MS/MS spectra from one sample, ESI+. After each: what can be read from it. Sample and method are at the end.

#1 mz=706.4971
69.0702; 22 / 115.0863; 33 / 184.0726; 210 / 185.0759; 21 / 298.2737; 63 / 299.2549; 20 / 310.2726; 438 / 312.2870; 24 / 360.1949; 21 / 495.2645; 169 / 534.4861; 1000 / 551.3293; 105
A weak lead: PS O-31:1, C37H72NO9P, [M+H]+. (p = 0.58). tR 26.1 min.
Fragment ions: m/z 534.4861 C34H64NO3+; m/z 310.2726 C19H36NO2+; m/z 298.2737 C18H36NO2+; m/z 184.0726 C5H15NO4P+

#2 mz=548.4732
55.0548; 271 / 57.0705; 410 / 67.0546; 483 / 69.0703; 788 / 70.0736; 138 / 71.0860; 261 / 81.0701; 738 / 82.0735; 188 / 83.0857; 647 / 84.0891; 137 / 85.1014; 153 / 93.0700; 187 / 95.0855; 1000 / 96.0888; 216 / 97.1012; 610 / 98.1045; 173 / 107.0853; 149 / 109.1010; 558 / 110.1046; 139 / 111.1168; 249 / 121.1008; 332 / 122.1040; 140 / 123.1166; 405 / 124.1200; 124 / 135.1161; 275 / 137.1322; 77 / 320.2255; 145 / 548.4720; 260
Tentative composition C35H63O4+. tR 26.1 min.

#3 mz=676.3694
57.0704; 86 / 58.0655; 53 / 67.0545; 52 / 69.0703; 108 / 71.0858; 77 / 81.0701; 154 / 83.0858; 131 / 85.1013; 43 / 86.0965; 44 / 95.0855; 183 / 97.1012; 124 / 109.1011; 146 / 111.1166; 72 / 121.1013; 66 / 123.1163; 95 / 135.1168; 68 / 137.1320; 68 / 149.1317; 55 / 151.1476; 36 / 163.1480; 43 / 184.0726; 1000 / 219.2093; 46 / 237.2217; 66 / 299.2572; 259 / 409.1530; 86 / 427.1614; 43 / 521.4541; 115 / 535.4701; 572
Low-mass fragments fit 149.1317 C11H17+, 137.1320 C10H17+, 135.1168 C10H15+, 123.1163 C9H15+, 121.1013 C9H13+, 111.1166 C8H15+, 109.1011 C8H13+, 97.1012 C7H13+, 95.0855 C7H11+, 83.0858 C6H11+, 81.0701 C6H9+, 71.0858 C5H11+, 69.0703 C5H9+, 67.0545 C5H7+, 58.0655 C3H8N+, 57.0704 C4H9+. Formula: undetermined. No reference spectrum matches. tR 26.3 min.

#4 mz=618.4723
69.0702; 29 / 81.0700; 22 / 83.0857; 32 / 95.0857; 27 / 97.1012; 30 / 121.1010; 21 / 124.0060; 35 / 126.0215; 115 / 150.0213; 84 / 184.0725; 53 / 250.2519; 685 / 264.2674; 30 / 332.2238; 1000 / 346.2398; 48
[M+H]+ of C34H67NO6S; a weak lead is Flavocristamide A, CC(C)CCCCCCCCCC=CC(O)C(CS(=O)(=O)O)NC(=O)CC(O)CCCCCCCCCCCC(C)C or something close to it. Class: Fatty Acyls. (p = 0.52). tR 26.3 min.
Fragment ions: m/z 346.2398 C18H36NO3S+; m/z 332.2238 C17H34NO3S+; m/z 250.2519 C17H32N+; m/z 150.0213 C4H8NO3S+; m/z 126.0215 C2H8NO3S+
Possible structures for C34H67NO6S [M+H]+ (probability): Flavocristamide A, CC(C)CCCCCCCCCC=CC(O)C(CS(=O)(=O)O)NC(=O)CC(O)CCCCCCCCCCCC(C)C (33%); CCCCCCCCCCCCC=CC(O)C(CS(=O)(=O)O)NC(=O)C(O)CCCCCCCCCCCCCCC (5%); other (62%)

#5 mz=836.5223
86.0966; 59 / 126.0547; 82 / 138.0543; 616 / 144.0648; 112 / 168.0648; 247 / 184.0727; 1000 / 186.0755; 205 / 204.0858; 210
Low-mass fragments fit 144.0648 C6H10NO3+, 126.0547 C6H8NO2+, 86.0966 C5H12N+. Formula: undetermined. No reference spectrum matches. tR 26.3 min.

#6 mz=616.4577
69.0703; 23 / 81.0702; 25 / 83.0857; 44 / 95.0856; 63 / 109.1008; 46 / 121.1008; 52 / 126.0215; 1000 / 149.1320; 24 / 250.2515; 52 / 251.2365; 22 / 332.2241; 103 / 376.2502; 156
Candidate ion formulas, none certain: C34H66NO6S+, score 0.82. Under C34H66NO6S+: fragment formulas: 376.2502 C19H38NO4S+, 332.2241 C17H34NO3S+, 250.2515 C17H32N+, 121.1008 C9H13+, 109.1008 C8H13+, 95.0856 C7H11+, 83.0857 C6H11+. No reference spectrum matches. tR 26.3 min.

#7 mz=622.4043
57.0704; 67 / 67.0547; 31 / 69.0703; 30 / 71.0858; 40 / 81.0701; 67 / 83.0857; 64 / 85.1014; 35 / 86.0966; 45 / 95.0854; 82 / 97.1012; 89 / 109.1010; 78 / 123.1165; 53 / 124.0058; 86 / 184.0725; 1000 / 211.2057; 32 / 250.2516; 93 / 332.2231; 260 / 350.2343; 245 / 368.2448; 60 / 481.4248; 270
Likely formula C31H60NO9P ([M+H]+, ion C31H61NO9P+). Class: Glycerophospholipids. (p = 0.82). tR 26.3 min.
Fragment ions: m/z 481.4248 C30H57O4+; m/z 250.2516 C17H32N+; m/z 184.0725 C5H15NO4P+; m/z 123.1165 C9H15+; m/z 109.1010 C8H13+; m/z 97.1012 C7H13+; m/z 95.0854 C7H11+; m/z 86.0966 C5H12N+; m/z 83.0857 C6H11+; m/z 81.0701 C6H9+; m/z 57.0704 C4H9+

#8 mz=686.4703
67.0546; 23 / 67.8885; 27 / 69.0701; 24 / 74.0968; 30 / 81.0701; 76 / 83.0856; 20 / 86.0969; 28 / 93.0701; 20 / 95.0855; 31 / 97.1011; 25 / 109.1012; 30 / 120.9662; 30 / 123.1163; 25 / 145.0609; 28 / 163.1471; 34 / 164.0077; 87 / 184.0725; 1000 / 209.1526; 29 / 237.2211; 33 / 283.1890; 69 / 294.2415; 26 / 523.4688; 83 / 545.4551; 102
Tentative composition C35H70NNaO8P+. Class: Glycerophospholipids. (p = 0.59). tR 26.3 min.
Fragment ions: m/z 523.4688 C31H64NaO4+; m/z 283.1890 C16H27O4+; m/z 164.0077 C2H8NNaO4P+; m/z 81.0701 C6H9+

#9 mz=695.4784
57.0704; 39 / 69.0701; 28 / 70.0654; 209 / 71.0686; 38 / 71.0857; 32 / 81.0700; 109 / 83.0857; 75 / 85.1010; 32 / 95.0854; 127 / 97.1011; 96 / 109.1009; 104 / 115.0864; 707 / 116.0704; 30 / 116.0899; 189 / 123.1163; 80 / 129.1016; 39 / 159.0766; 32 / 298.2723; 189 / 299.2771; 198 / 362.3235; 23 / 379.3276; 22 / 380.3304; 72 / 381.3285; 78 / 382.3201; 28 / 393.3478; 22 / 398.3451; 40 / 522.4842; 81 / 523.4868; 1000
Low-mass fragments fit 123.1163 C9H15+, 115.0864 C5H11N2O+, 109.1009 C8H13+, 97.1011 C7H13+, 95.0854 C7H11+, 83.0857 C6H11+, 81.0700 C6H9+, 70.0654 C4H8N+. Possible markers: 70.0654 (proline immonium). Formula: undetermined. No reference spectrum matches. tR 26.4 min.

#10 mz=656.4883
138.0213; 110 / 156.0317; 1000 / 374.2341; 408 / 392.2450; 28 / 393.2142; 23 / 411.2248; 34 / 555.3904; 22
Tentative composition C37H70NO6S+. (p = 0.55). tR 26.4 min.
Fragment ions: m/z 374.2341 C19H36NO4S+; m/z 156.0317 C3H10NO4S+; m/z 138.0213 C3H8NO3S+

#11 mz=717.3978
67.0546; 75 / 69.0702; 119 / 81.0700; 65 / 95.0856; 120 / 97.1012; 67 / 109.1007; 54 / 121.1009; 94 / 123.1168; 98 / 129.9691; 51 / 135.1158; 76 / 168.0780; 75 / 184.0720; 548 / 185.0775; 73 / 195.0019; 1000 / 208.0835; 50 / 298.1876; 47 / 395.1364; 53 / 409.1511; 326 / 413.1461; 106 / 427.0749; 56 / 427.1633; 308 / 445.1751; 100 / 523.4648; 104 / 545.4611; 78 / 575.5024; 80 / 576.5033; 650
Low-mass fragments fit 123.1168 C9H15+, 121.1009 C9H13+, 109.1007 C8H13+, 97.1012 C7H13+, 95.0856 C7H11+, 81.0700 C6H9+, 69.0702 C5H9+, 67.0546 C5H7+. Formula: undetermined. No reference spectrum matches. tR 26.5 min.

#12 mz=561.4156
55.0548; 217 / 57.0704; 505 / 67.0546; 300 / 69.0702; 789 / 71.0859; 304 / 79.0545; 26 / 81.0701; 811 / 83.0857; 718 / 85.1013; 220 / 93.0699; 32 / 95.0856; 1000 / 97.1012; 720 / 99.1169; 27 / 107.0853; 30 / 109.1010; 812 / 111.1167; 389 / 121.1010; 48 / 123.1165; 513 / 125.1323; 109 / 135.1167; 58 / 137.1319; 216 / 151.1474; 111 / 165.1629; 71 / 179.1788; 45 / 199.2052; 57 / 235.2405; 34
Tentative composition C31H61O6S+. This ion alone may not settle the call. (p = 0.87). tR 26.5 min.
Fragment ions: m/z 199.2052 C13H27O+; m/z 179.1788 C13H23+; m/z 165.1629 C12H21+; m/z 151.1474 C11H19+; m/z 137.1319 C10H17+; m/z 135.1167 C10H15+; m/z 125.1323 C9H17+; m/z 123.1165 C9H15+; m/z 121.1010 C9H13+; m/z 111.1167 C8H15+; m/z 109.1010 C8H13+; m/z 97.1012 C7H13+; m/z 95.0856 C7H11+; m/z 85.1013 C6H13+; m/z 83.0857 C6H11+; m/z 81.0701 C6H9+; m/z 71.0859 C5H11+; m/z 69.0702 C5H9+; m/z 67.0546 C5H7+; m/z 57.0704 C4H9+; m/z 55.0548 C4H7+

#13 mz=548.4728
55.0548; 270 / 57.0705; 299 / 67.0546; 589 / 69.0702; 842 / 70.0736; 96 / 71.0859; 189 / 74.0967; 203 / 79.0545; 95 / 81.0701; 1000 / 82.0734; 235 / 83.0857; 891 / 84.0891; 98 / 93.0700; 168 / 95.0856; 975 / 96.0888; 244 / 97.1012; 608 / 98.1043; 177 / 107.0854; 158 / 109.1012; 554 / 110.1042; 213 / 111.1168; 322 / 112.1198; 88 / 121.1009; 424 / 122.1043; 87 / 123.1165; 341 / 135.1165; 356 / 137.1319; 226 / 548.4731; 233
Tentative composition C35H63O4+. tR 26.5 min.

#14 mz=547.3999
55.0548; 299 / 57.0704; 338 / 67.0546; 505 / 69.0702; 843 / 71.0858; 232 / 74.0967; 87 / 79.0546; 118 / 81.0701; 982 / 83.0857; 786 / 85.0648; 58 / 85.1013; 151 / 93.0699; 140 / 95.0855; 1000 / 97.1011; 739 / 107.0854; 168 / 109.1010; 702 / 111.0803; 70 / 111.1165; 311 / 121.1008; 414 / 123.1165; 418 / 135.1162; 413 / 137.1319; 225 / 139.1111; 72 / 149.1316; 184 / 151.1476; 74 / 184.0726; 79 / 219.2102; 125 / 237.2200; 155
Candidate ion formulas, none certain: C30H59O6S+, score 0.83. The first would be C30H58O6S as [M+H]+. Under C30H59O6S+: main product ions: 237.2200 C16H29O+, 219.2102 C16H27+, 151.1476 C11H19+, 149.1316 C11H17+, 139.1111 C9H15O+, 137.1319 C10H17+, 135.1162 C10H15+, 123.1165 C9H15+, 121.1008 C9H13+, 111.1165 C8H15+, 111.0803 C7H11O+, 109.1010 C8H13+, 107.0854 C8H11+, 97.1011 C7H13+, 95.0855 C7H11+, 93.0699 C7H9+, 85.1013 C6H13+, 85.0648 C5H9O+, 83.0857 C6H11+, 81.0701 C6H9+, 79.0546 C6H7+, 71.0858 C5H11+, 69.0702 C5H9+, 67.0546 C5H7+, 57.0704 C4H9+, 55.0548 C4H7+. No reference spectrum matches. tR 26.6 min.

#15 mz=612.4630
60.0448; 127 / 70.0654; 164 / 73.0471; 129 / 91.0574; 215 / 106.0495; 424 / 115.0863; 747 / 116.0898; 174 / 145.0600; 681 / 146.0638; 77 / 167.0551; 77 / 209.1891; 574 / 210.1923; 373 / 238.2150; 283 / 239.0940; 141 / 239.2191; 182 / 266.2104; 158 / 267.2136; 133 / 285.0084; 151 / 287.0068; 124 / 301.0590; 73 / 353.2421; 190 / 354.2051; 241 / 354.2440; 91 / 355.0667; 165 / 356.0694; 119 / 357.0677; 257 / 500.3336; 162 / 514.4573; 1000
Likely formula C34H62N2O7 ([M+H]+, ion C34H63N2O7+). What was isolated is the M+1 isotope of that ion. (p = 0.88). tR 26.6 min.

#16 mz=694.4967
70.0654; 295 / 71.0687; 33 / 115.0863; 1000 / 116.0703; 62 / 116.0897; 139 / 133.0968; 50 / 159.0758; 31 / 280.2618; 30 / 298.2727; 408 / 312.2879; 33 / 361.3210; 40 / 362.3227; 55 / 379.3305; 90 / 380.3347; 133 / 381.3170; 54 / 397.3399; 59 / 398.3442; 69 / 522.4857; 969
Low-mass fragments fit 116.0703 C5H10NO2+, 115.0863 C5H11N2O+, 70.0654 C4H8N+. Possible markers: 70.0654 (proline immonium). Formula: undetermined. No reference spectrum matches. tR 26.6 min.

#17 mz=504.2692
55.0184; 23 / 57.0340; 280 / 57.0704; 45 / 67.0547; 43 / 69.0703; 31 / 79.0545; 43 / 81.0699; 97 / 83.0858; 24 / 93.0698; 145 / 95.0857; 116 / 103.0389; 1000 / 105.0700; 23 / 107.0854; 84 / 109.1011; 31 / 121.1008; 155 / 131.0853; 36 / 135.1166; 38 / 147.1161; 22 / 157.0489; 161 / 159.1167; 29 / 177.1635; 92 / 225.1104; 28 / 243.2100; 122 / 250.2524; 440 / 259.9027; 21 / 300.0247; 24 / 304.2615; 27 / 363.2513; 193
Likely formula C24H42NO8P ([M+H]+, ion C24H43NO8P+). (p = 0.79). tR 26.7 min.
Fragment ions: m/z 363.2513 C22H35O4+; m/z 250.2524 C17H32N+; m/z 243.2100 C18H27+; m/z 177.1635 C13H21+; m/z 157.0489 C7H9O4+; m/z 121.1008 C9H13+; m/z 107.0854 C8H11+; m/z 103.0389 C4H7O3+; m/z 95.0857 C7H11+; m/z 93.0698 C7H9+; m/z 81.0699 C6H9+; m/z 79.0545 C6H7+; m/z 67.0547 C5H7+; m/z 57.0704 C4H9+; m/z 57.0340 C3H5O+
Possible structures for C24H42NO8P [M+H]+ (probability): CCCCCC=CCC=CCC=CCCCCC(=O)OC(COC=O)COP(=O)(O)OCCN (in silico) (7%); CCCCCC=CCC=CCC=CCCCCC(=O)OCC(COP(=O)(O)OCCN)OC=O (in silico) (7%); other (86%)

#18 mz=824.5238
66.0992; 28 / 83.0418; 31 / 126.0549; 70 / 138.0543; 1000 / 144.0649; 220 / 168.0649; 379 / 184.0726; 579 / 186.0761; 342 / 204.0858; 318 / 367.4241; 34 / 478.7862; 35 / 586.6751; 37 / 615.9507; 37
Low-mass fragments fit 144.0649 C6H10NO3+, 126.0549 C6H8NO2+. Formula: undetermined. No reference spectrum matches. tR 26.8 min.

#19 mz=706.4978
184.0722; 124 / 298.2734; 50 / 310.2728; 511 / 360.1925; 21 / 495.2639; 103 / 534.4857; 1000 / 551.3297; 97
A weak lead: PS O-31:1, C37H72NO9P, [M+H]+. (p = 0.58). tR 26.9 min.
Fragment ions: m/z 534.4857 C34H64NO3+; m/z 310.2728 C19H36NO2+; m/z 298.2734 C18H36NO2+; m/z 184.0722 C5H15NO4P+

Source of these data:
Source: Arcticibacterium luteifluviistationis
Instrument: Q Exactive Plus
Preparation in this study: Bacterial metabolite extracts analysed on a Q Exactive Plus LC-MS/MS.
Material: bacterial metabolite extract
Setting: Wadden Sea isolate
Project: microbeMASST submission MPI Bremen
MassIVE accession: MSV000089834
